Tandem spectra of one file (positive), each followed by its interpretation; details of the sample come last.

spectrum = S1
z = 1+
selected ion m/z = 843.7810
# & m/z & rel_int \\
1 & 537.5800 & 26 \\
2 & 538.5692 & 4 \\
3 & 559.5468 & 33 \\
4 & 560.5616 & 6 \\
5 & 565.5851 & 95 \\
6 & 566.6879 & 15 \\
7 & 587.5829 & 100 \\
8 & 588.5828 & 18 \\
Ion formula probably C53H104NaO5+. Another ion of the same compound would help confirm this. Elutes at 29.5 min.

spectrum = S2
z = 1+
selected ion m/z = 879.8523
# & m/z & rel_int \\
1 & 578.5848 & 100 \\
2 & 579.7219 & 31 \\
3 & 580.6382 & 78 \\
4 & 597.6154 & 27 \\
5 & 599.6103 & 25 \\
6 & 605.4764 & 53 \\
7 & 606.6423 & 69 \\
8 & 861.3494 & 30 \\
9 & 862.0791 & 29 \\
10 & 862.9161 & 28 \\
Ion formula probably C55H111N2O5+. Another ion of the same compound would help confirm this. Elutes at 29.5 min.

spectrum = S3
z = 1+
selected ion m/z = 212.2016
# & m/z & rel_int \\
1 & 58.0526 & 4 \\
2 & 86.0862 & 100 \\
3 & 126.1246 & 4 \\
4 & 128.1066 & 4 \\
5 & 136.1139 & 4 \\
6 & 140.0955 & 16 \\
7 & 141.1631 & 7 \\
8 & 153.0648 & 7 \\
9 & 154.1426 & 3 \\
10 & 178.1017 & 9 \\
Ion formula probably C13H26NO+. Much of the strong signal is not assigned to this ion. Elutes at 29.5 min.

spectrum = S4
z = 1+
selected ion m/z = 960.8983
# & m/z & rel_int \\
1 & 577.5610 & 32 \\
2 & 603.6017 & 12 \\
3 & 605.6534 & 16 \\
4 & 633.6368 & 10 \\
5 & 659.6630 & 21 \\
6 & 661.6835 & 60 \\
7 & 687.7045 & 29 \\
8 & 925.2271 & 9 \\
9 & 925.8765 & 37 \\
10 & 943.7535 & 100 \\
Ion formula probably C61H118NO6+. Elutes at 29.5 min.

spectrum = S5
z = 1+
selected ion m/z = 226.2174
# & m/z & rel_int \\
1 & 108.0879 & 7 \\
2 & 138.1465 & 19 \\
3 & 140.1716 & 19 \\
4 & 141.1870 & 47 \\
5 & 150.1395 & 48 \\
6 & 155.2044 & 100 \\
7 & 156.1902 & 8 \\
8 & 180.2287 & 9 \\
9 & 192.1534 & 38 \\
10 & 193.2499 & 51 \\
Ion formula probably C14H28NO+. This scan alone may not settle the call. Much of the strong signal is not assigned to this ion. Elutes at 29.5 min.

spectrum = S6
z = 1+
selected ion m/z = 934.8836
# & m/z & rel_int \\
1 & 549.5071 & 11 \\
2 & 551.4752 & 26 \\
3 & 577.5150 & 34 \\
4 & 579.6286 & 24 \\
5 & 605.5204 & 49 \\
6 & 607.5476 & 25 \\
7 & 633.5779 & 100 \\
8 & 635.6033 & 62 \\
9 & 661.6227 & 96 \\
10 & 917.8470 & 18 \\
Composition C59H116NO6+; not identified further. This scan alone may not settle the call. Elutes at 29.6 min.

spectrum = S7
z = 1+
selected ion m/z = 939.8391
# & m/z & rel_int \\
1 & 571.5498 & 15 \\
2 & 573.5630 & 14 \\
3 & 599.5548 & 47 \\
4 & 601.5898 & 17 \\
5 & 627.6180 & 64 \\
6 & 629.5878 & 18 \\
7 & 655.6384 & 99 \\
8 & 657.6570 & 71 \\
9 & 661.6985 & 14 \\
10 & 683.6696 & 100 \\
Ion formula probably C61H111O6+. This scan alone may not settle the call. Elutes at 29.6 min.

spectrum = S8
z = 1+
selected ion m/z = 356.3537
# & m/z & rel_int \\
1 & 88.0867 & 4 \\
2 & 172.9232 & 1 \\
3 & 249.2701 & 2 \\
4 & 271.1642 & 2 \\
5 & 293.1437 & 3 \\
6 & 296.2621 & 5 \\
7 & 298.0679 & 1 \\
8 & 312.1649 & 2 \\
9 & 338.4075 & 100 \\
Composition C22H46NO2+; not identified further. Much of the strong signal is not assigned to this ion. Elutes at 29.6 min.

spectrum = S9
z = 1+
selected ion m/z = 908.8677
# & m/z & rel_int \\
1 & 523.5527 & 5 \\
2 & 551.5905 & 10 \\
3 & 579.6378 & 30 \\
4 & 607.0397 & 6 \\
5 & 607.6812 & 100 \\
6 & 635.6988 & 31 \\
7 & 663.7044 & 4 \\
Composition C57H114NO6+; not identified further. This scan alone may not settle the call. Elutes at 29.6 min.

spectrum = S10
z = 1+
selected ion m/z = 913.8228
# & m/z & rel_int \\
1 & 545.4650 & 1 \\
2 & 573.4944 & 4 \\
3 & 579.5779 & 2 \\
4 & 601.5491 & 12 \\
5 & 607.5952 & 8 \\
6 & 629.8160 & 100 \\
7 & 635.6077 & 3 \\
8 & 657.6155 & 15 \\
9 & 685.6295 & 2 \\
Composition C57H110NaO6+; not identified further. This scan alone may not settle the call. Elutes at 29.6 min.

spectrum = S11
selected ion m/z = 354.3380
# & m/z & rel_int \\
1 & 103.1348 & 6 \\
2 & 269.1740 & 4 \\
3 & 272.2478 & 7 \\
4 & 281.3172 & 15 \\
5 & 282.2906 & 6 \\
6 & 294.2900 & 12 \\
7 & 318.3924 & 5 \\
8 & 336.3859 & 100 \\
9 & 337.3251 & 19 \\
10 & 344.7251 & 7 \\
Ion formula probably C22H44NO2+. Much of the strong signal is not assigned to this ion. Elutes at 29.6 min.

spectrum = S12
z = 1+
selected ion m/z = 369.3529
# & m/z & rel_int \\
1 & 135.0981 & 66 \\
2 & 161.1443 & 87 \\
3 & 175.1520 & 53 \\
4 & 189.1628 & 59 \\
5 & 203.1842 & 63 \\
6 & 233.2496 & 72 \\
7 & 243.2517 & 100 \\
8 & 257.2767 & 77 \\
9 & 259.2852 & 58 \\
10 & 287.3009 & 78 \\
Composition C27H45+; not identified further. This scan alone may not settle the call. Much of the strong signal is not assigned to this ion. Elutes at 29.7 min.

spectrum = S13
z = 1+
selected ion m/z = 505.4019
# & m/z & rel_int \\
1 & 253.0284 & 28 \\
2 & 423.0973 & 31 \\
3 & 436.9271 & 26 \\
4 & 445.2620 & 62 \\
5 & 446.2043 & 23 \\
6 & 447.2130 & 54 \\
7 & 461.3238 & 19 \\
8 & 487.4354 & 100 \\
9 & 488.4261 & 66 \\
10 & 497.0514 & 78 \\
Ion formula probably C30H53N2O4+. This scan alone may not settle the call. Much of the strong signal is not assigned to this ion. Elutes at 29.7 min.

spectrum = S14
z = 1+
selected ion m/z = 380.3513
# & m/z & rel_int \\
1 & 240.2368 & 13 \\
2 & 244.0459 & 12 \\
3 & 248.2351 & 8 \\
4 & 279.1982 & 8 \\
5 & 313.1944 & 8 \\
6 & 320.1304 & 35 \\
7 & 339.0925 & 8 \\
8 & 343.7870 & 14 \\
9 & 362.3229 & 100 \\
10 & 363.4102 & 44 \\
Ion formula probably C22H47NNaO2+. Another ion of the same compound would help confirm this. Much of the strong signal is not assigned to this ion. Elutes at 29.8 min.

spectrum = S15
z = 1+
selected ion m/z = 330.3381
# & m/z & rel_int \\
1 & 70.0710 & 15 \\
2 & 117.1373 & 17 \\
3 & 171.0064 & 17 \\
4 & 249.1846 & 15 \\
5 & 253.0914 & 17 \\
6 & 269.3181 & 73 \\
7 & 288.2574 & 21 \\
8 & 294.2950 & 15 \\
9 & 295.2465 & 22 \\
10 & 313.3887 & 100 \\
Ion formula probably C20H44NO2+. Much of the strong signal is not assigned to this ion. Elutes at 29.8 min.

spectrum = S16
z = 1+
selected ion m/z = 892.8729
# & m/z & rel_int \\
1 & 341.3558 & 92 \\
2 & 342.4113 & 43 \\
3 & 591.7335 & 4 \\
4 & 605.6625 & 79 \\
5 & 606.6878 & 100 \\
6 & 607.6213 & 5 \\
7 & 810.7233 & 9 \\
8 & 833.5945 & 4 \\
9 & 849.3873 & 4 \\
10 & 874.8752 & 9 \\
Ion formula probably C57H114NO5+. Elutes at 29.9 min.

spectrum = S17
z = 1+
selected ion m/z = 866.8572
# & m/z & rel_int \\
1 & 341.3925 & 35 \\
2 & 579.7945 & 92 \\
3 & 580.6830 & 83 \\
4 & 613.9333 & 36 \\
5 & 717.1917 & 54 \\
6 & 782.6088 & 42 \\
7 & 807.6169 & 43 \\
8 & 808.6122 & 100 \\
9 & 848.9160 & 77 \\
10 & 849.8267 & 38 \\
Ion formula probably C55H112NO5+. Elutes at 30.0 min.

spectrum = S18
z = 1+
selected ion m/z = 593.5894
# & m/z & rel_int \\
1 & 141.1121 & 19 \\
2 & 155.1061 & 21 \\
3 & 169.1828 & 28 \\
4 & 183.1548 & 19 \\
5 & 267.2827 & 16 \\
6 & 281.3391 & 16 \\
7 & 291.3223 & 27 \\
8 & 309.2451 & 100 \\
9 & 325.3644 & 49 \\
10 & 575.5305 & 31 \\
Ion formula probably C39H77O3+. This scan alone may not settle the call. Much of the strong signal is not assigned to this ion. Elutes at 30.0 min.

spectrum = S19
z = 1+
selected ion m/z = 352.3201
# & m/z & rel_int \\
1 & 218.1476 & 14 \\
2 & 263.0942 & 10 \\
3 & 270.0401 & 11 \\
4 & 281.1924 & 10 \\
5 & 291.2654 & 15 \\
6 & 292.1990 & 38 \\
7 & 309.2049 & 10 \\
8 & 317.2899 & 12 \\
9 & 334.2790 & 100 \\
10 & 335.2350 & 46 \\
Ion formula probably C20H43NNaO2+. Another ion of the same compound would help confirm this. Much of the strong signal is not assigned to this ion. Elutes at 30.0 min.

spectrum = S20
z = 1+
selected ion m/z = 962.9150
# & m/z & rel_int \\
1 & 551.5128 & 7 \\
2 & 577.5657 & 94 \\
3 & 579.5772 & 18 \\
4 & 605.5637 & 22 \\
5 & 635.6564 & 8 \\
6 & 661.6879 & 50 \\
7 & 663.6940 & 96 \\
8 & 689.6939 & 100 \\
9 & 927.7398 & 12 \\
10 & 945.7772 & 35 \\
Composition C61H120NO6+; not identified further. This scan alone may not settle the call. Elutes at 30.1 min.

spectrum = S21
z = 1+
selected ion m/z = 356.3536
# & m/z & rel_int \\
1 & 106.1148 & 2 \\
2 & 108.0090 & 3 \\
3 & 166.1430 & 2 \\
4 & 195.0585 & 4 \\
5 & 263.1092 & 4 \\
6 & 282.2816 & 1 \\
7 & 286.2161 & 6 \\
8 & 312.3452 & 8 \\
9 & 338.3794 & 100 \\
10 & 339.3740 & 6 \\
Composition C22H46NO2+; not identified further. Much of the strong signal is not assigned to this ion. Elutes at 30.1 min.

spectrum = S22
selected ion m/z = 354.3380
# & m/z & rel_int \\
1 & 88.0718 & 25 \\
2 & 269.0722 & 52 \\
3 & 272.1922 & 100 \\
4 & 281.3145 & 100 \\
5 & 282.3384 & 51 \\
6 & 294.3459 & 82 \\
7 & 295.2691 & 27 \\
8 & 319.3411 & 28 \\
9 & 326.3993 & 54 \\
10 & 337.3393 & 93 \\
Ion formula probably C22H44NO2+. Much of the strong signal is not assigned to this ion. Elutes at 30.1 min.

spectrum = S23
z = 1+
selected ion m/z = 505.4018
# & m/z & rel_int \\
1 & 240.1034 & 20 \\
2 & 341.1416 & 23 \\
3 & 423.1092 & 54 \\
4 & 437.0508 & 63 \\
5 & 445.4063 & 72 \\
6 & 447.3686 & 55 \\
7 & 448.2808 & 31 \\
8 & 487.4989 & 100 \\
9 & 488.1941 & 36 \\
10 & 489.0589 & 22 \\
Ion formula probably C30H53N2O4+. This scan alone may not settle the call. Much of the strong signal is not assigned to this ion. Elutes at 30.1 min.

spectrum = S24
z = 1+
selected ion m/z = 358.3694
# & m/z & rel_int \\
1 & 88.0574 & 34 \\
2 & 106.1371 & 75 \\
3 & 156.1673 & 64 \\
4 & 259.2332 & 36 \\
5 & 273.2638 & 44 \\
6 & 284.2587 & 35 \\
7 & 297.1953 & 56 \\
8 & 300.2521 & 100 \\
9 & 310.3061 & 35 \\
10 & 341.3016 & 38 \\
Ion formula probably C22H48NO2+. Elutes at 30.2 min.

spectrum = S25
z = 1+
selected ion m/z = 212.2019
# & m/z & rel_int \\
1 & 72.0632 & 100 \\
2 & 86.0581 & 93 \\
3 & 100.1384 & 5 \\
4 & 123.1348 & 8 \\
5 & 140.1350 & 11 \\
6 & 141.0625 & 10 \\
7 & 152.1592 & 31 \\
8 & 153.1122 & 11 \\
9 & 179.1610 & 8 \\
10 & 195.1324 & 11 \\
Ion formula probably C13H26NO+. This scan alone may not settle the call. Much of the strong signal is not assigned to this ion. Elutes at 30.2 min.

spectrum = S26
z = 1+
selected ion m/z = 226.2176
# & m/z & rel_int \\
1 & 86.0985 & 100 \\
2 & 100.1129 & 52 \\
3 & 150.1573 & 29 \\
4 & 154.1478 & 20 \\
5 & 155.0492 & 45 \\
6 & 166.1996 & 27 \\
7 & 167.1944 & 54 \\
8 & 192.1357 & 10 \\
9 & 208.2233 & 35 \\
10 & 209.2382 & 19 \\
Ion formula probably C14H28NO+. This scan alone may not settle the call. Much of the strong signal is not assigned to this ion. Elutes at 30.2 min.

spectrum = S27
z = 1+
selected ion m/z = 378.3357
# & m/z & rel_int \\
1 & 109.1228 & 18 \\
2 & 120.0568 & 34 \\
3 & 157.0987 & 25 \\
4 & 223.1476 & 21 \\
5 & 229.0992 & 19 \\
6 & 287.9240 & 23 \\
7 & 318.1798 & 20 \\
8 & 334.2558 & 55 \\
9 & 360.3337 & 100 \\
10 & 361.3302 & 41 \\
Composition C22H45NNaO2+; not identified further. Another ion of the same compound would help confirm this. Much of the strong signal is not assigned to this ion. Elutes at 30.4 min.

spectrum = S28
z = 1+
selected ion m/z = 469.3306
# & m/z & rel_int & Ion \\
1 & 171.0437 & 2 &  \\
2 & 329.1734 & 100 & C18H26NaO4+ \\
3 & 384.1991 & 7 &  \\
4 & 387.0921 & 14 &  \\
5 & 409.1332 & 7 &  \\
6 & 411.2248 & 17 &  \\
7 & 426.3918 & 2 &  \\
8 & 450.6599 & 2 &  \\
9 & 451.3621 & 3 &  \\
10 & 469.3329 & 43 & C28H46NaO4+ precursor \\
Ion formula probably C28H46NaO4+. Class: Benzene and substituted derivatives. Confidence 0.68. Elutes at 30.4 min.

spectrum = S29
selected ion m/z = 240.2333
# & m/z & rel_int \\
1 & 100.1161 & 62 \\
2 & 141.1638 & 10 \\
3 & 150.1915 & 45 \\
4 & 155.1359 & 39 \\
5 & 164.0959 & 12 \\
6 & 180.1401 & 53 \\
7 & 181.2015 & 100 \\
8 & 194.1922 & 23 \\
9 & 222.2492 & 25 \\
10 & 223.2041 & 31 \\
Ion formula probably C15H30NO+. This scan alone may not settle the call. Much of the strong signal is not assigned to this ion. Elutes at 30.4 min.

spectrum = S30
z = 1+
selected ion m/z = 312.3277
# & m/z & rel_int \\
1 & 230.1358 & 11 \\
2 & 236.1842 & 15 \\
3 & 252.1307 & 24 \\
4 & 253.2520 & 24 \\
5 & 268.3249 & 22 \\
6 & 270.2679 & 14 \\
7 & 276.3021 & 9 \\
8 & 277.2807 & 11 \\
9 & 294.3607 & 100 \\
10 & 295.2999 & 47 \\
Ion formula probably C20H42NO+. This scan alone may not settle the call. Much of the strong signal is not assigned to this ion. Elutes at 30.6 min.

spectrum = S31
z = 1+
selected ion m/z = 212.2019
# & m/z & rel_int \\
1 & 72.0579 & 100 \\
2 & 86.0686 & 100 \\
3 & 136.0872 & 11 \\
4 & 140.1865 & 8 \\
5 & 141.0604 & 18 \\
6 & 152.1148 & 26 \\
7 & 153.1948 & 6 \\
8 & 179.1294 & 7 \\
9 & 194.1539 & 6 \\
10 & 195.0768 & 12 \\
Ion formula probably C13H26NO+. This scan alone may not settle the call. Much of the strong signal is not assigned to this ion. Elutes at 30.6 min.

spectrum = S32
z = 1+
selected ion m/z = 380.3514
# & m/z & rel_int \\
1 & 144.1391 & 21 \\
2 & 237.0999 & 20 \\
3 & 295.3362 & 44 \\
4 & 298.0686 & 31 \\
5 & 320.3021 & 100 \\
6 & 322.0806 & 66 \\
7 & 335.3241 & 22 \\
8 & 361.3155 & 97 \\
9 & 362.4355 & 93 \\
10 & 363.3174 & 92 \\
Ion formula probably C22H47NNaO2+. Another ion of the same compound would help confirm this. Elutes at 30.8 min.

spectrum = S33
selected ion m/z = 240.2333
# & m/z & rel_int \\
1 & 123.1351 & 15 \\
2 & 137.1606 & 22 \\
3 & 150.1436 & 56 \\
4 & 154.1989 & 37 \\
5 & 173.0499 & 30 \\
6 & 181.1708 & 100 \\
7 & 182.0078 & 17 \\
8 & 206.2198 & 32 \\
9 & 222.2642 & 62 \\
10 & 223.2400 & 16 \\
Ion formula probably C15H30NO+. This scan alone may not settle the call. Much of the strong signal is not assigned to this ion. Elutes at 30.8 min.

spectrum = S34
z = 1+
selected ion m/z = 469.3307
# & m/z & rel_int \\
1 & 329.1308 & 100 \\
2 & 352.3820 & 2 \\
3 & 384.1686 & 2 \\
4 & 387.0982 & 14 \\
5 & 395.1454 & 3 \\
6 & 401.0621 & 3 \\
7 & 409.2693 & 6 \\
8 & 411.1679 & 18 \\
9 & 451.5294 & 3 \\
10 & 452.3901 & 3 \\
Ion formula probably C28H46NaO4+. This scan alone may not settle the call. Much of the strong signal is not assigned to this ion. Elutes at 30.8 min.

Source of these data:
Sample origin: Homo sapiens
Instrument: LTQ Orbitrap Velos
This injection: material: cells; treatment: GFP plasmid; strain: HEK293T; time: 48 h
Project: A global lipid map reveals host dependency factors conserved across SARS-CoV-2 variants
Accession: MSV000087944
